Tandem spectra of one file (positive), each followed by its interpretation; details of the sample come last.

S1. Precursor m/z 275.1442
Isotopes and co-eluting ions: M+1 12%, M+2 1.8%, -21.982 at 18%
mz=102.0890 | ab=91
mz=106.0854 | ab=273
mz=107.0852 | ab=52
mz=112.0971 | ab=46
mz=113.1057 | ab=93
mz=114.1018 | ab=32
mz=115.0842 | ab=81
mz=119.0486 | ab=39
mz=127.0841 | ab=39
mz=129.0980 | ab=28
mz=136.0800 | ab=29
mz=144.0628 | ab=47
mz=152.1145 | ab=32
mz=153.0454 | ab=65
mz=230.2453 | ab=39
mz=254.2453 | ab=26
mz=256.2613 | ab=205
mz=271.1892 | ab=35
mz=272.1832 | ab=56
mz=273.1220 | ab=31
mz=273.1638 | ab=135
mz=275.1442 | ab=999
By mass alone: 107.0852 C8H11+, 106.0854 C4H12NO2+. No formula scored well. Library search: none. tR 1.2 min. CE 20.

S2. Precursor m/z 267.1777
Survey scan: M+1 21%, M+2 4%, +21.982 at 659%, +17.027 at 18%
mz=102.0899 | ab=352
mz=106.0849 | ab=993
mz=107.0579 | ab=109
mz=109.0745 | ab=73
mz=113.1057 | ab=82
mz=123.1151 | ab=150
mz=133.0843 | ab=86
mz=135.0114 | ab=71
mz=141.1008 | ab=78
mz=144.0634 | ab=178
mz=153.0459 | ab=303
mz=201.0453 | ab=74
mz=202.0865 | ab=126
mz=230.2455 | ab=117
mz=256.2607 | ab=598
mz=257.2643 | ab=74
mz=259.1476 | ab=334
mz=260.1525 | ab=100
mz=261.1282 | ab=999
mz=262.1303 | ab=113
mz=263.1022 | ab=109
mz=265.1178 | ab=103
By mass alone: 123.1151 C9H15+, 113.1057 C6H13N2+, 106.0849 C4H12NO2+. No formula scored well. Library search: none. tR 1.2 min. CE 19.

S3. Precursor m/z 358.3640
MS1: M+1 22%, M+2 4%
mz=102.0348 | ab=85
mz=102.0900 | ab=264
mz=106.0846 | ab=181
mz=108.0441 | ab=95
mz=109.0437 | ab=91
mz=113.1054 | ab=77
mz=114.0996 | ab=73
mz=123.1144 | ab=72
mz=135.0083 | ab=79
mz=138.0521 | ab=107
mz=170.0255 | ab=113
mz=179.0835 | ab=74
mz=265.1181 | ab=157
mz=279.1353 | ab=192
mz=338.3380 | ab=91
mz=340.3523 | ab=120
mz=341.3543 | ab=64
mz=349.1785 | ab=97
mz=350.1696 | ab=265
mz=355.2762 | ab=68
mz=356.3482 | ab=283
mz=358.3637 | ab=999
Mass differences fit H2O to 340.3523. By mass alone: 113.1054 C6H13N2+, 108.0441 C6H6NO+, 106.0846 C4H12NO2+. No formula scored well. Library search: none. tR 1.4 min. CE 26.

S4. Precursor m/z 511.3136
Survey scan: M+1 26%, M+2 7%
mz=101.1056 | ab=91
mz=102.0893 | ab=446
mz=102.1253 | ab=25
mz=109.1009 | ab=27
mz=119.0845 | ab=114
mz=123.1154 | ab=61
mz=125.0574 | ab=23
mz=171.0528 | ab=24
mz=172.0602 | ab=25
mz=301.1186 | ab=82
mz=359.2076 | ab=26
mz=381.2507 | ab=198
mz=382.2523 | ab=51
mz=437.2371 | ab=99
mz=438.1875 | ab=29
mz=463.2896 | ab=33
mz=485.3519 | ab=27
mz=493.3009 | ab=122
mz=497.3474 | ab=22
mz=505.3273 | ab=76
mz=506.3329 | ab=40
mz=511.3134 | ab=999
Mass differences fit H2O to 493.3009. By mass alone: 123.1154 C9H15+, 119.0845 C9H11+, 109.1009 C8H13+, 101.1056 C5H13N2+. Tentative formulas, best first: C22H47N4O7S+, score 0.39. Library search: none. tR 1.1 min. CE 38.

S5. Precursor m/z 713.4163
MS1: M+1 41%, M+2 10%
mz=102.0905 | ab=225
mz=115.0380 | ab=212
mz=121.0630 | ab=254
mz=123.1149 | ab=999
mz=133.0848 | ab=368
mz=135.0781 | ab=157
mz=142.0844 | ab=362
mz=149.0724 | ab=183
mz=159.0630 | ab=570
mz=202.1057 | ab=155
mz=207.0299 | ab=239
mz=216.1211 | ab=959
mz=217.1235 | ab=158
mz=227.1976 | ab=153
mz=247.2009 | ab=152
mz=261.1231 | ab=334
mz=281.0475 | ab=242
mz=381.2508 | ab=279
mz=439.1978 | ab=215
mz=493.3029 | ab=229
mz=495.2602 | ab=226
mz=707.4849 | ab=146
By mass alone: 123.1149 C9H15+, 115.0380 C5H7O3+. No formula scored well. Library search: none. tR 1.0 min. CE 55.

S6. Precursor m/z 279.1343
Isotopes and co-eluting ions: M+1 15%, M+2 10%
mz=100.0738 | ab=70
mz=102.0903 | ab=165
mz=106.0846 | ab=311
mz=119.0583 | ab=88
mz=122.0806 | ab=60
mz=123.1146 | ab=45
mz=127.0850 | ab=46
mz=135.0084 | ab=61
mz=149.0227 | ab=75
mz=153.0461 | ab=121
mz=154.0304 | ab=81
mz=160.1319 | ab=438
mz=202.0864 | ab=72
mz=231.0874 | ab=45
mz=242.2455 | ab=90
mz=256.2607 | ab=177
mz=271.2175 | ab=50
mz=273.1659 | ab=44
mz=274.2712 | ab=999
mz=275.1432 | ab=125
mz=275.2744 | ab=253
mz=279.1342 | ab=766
By mass alone: 106.0846 C4H12NO2+. No formula scored well. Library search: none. tR 1.7 min. CE 20.

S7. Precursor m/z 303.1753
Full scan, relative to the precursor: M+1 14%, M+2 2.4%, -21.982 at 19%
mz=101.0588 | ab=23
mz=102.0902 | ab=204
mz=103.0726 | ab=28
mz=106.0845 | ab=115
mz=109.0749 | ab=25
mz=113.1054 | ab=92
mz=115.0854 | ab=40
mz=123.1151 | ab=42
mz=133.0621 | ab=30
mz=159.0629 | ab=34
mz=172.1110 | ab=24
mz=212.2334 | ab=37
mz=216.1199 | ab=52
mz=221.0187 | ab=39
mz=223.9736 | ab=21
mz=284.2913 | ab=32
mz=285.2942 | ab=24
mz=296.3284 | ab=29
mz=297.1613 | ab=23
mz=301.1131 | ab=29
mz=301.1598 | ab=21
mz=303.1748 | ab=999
By mass alone: 123.1151 C9H15+, 106.0845 C4H12NO2+. No formula scored well. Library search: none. tR 1.2 min. CE 22.

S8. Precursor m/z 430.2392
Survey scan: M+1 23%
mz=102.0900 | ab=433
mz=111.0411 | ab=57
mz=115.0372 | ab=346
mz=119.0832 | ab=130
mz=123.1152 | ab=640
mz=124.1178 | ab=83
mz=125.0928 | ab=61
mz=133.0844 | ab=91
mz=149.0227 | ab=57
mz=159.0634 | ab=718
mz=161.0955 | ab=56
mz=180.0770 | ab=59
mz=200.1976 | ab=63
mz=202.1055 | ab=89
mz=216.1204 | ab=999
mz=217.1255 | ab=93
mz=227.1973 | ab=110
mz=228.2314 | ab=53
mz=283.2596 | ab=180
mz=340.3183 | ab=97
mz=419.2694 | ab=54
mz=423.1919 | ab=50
[M+H]+ of C21H35NO8; a weak lead is COC(=O)CCC(=O)OCCN1C(C)(C)CC(OC(=O)CCC(=O)OC)CC1(C)C or something close to it. Confidence 0.52. tR 1.0 min. CE 32.
Structure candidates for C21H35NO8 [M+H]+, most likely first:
- COC(=O)CCC(=O)OCCN1C(C)(C)CC(OC(=O)CCC(=O)OC)CC1(C)C, p=0.42
- none of these, p=0.58
Assigned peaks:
- 283.2596: C18H35O2+
- 228.2314: C14H30NO+
- 227.1973: C14H27O2+
- 216.1204: C10H18NO4+
- 202.1055: C9H16NO4+
- 161.0955: C11H13O+
- 159.0634: C7H11O4+
- 149.0227: C8H5O3+
- 133.0844: C6H13O3+
- 123.1152: C9H15+
- 115.0372: C5H7O3+
- 102.0900: C5H12NO+

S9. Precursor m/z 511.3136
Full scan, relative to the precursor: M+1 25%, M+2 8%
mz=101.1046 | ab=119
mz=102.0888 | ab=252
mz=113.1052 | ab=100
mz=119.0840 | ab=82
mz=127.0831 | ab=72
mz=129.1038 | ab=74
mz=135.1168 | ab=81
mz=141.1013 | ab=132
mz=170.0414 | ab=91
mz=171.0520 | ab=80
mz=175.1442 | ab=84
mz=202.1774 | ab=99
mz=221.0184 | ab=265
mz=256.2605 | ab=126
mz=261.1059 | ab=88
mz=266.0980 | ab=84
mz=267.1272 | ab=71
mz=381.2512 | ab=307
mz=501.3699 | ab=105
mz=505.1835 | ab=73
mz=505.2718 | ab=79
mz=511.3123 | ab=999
By mass alone: 141.1013 C7H13N2O+, 119.0840 C9H11+. No formula scored well. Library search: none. tR 1.5 min. CE 38.

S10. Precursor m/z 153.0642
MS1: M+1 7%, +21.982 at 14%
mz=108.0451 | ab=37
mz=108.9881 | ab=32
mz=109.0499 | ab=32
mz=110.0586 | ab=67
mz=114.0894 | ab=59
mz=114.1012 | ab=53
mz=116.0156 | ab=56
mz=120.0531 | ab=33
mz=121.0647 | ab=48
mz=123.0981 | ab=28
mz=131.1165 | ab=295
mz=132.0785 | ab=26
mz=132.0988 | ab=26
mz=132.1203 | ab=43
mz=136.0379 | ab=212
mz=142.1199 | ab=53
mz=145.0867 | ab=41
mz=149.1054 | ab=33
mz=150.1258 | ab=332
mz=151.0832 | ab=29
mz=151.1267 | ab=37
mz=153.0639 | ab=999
Best ion formula, uncertain: C7H9N2O2+. tR 1.6 min. CE 10.

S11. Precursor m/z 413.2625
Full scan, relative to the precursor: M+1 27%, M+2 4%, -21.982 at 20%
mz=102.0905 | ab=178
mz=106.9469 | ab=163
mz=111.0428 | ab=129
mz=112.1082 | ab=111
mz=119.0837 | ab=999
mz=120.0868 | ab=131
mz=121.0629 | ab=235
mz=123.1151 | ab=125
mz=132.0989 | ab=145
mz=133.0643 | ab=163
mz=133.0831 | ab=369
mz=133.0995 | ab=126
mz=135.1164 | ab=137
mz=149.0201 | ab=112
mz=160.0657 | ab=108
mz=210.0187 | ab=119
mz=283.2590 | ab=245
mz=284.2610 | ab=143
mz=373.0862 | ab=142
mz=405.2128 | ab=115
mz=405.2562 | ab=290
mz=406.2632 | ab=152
By mass alone: 135.1164 C10H15+, 133.0995 C10H13+, 123.1151 C9H15+, 119.0837 C9H11+. No formula scored well. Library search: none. tR 1.0 min. CE 30.6.

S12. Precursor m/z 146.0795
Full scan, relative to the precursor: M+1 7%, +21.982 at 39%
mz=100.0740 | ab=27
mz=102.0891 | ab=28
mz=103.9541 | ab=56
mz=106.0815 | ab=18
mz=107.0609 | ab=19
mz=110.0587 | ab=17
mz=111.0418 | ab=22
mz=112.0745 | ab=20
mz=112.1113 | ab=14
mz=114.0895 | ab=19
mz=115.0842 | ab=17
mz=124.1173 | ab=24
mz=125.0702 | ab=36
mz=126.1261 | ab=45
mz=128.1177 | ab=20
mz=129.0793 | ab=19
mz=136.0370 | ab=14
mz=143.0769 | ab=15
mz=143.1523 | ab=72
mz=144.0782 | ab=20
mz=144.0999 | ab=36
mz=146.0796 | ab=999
Composition C6H12NO3+; not identified further. A better scan would help confirm this. tR 1.8 min. CE 9.

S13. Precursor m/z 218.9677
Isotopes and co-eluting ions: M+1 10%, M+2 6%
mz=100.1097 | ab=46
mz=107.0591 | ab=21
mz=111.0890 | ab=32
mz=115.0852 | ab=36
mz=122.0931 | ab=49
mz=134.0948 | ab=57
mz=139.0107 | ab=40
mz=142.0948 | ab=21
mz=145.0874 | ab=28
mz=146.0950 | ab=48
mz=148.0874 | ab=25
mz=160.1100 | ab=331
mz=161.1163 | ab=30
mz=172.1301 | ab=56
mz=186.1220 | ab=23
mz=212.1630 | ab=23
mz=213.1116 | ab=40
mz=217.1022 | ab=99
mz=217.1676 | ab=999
No formula scored well. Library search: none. tR 2.4 min. CE 15.

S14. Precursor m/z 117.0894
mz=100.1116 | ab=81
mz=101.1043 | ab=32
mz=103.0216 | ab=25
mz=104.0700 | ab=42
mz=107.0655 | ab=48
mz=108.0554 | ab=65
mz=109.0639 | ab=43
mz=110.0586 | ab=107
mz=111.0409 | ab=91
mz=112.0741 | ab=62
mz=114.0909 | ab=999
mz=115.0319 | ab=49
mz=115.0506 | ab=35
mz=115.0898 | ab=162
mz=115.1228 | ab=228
No formula scored well. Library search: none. tR 0.2 min. CE 6.9.

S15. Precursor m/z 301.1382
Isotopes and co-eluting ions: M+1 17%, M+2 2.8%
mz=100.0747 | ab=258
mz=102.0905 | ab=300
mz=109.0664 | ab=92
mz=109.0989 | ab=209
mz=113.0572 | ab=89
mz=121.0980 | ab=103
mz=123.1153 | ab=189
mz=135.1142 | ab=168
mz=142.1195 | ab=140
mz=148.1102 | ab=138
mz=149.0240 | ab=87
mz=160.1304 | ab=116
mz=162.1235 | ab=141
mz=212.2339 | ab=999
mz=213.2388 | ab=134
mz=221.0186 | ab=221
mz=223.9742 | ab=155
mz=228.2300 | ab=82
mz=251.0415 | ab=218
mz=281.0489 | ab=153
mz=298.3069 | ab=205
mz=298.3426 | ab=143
By mass alone: 123.1153 C9H15+. No formula scored well. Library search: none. tR 1.0 min. CE 22.

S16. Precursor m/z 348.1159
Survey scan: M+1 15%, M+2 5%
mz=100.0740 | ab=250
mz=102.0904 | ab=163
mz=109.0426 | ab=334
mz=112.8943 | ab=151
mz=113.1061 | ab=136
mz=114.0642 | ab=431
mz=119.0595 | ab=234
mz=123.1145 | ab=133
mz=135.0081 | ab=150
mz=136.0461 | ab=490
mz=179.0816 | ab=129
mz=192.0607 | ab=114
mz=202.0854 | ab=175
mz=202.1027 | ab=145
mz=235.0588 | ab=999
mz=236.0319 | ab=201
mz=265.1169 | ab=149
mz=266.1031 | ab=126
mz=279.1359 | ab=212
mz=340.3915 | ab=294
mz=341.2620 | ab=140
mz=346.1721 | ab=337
By mass alone: 119.0595 C7H7N2+, 113.1061 C6H13N2+. No formula scored well. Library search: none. tR 3.1 min. CE 25.

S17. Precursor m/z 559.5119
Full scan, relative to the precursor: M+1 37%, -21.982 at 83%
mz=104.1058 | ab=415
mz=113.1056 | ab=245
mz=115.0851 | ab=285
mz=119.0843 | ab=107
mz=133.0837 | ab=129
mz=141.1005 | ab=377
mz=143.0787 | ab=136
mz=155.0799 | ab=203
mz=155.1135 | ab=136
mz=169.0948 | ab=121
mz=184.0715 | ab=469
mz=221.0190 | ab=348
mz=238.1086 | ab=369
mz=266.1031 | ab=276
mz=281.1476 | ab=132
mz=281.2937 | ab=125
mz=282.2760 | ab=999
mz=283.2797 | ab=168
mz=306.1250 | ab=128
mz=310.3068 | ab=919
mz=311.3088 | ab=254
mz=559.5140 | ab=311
By mass alone: 119.0843 C9H11+, 115.0851 C5H11N2O+, 113.1056 C6H13N2+, 104.1058 C5H14NO+. No formula scored well. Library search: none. tR 4.5 min. CE 42.3.

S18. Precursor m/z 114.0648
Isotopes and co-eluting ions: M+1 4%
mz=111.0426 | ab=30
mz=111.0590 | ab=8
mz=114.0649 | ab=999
Composition C4H8N3O+; not identified further. Possibly formed in the source. tR 3.5 min. CE 7.

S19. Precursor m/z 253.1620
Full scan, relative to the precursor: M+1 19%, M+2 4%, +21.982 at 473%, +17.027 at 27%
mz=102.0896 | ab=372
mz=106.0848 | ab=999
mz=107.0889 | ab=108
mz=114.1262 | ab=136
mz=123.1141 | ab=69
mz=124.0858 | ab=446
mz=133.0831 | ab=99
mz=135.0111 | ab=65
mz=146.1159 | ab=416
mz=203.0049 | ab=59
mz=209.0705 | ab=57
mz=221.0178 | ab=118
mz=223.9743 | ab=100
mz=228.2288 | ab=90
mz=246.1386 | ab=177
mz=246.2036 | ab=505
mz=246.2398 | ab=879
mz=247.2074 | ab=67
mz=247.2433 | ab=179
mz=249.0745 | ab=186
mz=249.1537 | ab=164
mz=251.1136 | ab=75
By mass alone: 114.1262 C7H16N+, 106.0848 C4H12NO2+. No formula scored well. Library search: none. tR 1.3 min. CE 18.

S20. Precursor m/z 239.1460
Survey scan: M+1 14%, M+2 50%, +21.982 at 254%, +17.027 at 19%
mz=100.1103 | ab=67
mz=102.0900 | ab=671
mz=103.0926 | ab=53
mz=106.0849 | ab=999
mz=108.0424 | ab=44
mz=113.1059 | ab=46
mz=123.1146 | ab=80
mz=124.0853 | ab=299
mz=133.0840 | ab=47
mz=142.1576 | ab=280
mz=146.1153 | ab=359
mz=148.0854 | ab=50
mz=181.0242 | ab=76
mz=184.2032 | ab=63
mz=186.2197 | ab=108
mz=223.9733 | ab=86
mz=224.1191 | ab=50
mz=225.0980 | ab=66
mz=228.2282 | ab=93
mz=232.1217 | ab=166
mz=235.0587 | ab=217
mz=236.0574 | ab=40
By mass alone: 106.0849 C4H12NO2+, 100.1103 C6H14N+. No formula scored well. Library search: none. tR 1.3 min. CE 17.

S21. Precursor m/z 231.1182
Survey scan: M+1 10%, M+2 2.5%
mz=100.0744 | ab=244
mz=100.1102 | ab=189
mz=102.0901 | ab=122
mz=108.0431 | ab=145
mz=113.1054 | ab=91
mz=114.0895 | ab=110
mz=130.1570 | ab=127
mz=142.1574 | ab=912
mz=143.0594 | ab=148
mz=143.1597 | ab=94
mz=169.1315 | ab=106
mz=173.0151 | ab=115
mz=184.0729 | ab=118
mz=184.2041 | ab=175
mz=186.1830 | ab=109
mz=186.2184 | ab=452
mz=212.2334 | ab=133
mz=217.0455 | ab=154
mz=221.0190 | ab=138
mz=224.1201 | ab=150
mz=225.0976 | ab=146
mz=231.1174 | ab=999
No formula scored well. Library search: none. tR 1.6 min. CE 16.

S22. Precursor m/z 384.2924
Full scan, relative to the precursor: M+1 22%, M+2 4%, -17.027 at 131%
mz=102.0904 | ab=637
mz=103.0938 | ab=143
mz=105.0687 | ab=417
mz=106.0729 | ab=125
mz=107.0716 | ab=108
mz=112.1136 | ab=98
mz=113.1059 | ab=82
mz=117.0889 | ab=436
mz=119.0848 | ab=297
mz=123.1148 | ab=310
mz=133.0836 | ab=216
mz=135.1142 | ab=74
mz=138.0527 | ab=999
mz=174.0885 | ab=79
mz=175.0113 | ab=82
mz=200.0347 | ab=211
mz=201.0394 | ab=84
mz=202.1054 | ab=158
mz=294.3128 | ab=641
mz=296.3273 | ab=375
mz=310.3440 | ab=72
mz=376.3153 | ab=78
By mass alone: 119.0848 C9H11+, 113.1059 C6H13N2+, 105.0687 C8H9+. No formula scored well. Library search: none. tR 1.1 min. CE 28.

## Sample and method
Organism: Homo sapiens
Acquired on: Agilent 6550 QTOF
Method: HILIC positive mode
Material: follicular fluid
Sample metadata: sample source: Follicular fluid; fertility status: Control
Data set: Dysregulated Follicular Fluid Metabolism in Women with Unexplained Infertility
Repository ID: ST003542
